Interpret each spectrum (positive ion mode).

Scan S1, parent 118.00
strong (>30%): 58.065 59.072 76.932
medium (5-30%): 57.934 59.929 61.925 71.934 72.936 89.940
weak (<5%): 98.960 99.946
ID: Reads as inorganic or metal-containing ion. A better scan would help confirm this. It comes off at 815 s.

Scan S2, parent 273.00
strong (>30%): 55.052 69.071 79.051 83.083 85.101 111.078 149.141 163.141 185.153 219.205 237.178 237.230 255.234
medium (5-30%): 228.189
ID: Reads as inorganic or metal-containing ion. A better scan would help confirm this. It comes off at 818 s.

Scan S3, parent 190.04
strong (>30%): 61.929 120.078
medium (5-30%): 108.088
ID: Reads as inorganic or metal-containing ion. A better scan would help confirm this. It comes off at 819 s.

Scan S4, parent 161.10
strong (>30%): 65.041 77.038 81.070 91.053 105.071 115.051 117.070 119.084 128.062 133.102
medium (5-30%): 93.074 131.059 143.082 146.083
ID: No formula scored well. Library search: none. It comes off at 820 s.

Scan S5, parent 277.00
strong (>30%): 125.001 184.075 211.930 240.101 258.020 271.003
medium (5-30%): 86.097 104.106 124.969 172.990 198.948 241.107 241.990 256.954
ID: No formula scored well. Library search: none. It comes off at 820 s.

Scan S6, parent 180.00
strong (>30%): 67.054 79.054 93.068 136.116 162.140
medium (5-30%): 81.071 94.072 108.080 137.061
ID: Reads as inorganic or metal-containing ion. A better scan would help confirm this. It comes off at 820 s.

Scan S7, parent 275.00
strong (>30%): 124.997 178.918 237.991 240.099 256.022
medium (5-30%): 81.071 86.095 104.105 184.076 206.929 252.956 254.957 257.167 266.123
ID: No formula scored well. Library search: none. It comes off at 821 s.

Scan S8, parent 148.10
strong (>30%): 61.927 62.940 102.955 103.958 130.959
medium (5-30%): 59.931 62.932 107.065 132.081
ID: Reads as inorganic or metal-containing ion. It comes off at 822 s.

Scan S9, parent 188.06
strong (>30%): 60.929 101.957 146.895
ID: Reads as inorganic or metal-containing ion. A better scan would help confirm this. It comes off at 829 s.

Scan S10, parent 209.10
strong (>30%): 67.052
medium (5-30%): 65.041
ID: Reads as inorganic or metal-containing ion. A better scan would help confirm this. It comes off at 834 s.

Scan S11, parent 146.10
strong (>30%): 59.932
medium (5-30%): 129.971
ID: Reads as inorganic or metal-containing ion. A better scan would help confirm this. It comes off at 835 s.

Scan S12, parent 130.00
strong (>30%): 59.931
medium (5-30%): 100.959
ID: Reads as inorganic or metal-containing ion. A better scan would help confirm this. It comes off at 836 s.

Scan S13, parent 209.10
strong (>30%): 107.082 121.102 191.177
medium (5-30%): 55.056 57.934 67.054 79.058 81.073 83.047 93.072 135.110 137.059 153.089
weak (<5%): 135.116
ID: Reads as inorganic or metal-containing ion. A better scan would help confirm this. It comes off at 839 s.

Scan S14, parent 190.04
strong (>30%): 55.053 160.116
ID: Reads as inorganic or metal-containing ion. A better scan would help confirm this. It comes off at 840 s.

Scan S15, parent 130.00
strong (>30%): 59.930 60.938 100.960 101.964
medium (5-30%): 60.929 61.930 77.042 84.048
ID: Reads as inorganic or metal-containing ion. It comes off at 841 s.

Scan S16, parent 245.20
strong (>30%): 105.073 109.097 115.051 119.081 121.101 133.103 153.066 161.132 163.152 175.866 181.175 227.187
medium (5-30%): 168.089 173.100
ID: Reads as inorganic or metal-containing ion. A better scan would help confirm this. It comes off at 841 s.

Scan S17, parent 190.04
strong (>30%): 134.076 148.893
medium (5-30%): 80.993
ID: Reads as inorganic or metal-containing ion. A better scan would help confirm this. It comes off at 842 s.

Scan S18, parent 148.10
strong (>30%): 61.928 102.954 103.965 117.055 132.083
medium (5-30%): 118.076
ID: Reads as inorganic or metal-containing ion. It comes off at 843 s.

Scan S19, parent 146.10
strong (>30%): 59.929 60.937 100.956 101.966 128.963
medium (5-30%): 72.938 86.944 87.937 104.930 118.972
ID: Reads as inorganic or metal-containing ion. It comes off at 843 s.

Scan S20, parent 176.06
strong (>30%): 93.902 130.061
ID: Reads as inorganic or metal-containing ion. A better scan would help confirm this. It comes off at 845 s.

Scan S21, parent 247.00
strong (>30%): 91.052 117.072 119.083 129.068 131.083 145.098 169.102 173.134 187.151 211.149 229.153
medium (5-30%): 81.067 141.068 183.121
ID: Reads as inorganic or metal-containing ion. A better scan would help confirm this. It comes off at 847 s.

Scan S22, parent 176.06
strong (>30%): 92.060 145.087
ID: Reads as inorganic or metal-containing ion. A better scan would help confirm this. It comes off at 847 s.

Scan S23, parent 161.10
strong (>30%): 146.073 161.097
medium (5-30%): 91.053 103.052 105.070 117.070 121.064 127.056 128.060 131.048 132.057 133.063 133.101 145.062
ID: No formula scored well. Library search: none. It comes off at 851 s.

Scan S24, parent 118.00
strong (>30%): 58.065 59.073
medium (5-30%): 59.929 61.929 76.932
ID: Reads as inorganic or metal-containing ion. A better scan would help confirm this. It comes off at 851 s.

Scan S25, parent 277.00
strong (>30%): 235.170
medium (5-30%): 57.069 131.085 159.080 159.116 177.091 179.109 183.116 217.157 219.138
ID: Fragments with one fitting formula: 57.069 C4H9+. No formula scored well. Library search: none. It comes off at 851 s.

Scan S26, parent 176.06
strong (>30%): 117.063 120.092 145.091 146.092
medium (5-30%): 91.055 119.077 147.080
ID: No formula scored well. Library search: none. It comes off at 852 s.

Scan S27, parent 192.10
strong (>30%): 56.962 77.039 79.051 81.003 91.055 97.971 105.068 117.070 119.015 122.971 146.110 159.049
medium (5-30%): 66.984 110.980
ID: Fragments with one fitting formula: 117.070 C9H9+. No formula scored well. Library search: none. It comes off at 853 s.

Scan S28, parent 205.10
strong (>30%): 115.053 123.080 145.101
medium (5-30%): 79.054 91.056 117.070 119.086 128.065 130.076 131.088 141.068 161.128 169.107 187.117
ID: Fragments with one fitting formula: 117.070 C9H9+, 79.054 C6H7+. No formula scored well. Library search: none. It comes off at 854 s.

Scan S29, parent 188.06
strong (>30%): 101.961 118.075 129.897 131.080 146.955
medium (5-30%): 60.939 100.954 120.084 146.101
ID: Reads as inorganic or metal-containing ion. A better scan would help confirm this. It comes off at 855 s.

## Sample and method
Species: Mus musculus
Mass spectrometer: ABI Sciex 5600 TripleTOF
Genotype: Ahr knockout (Ahr-/-)
Treatment: none (chow diet)
Material: serum
This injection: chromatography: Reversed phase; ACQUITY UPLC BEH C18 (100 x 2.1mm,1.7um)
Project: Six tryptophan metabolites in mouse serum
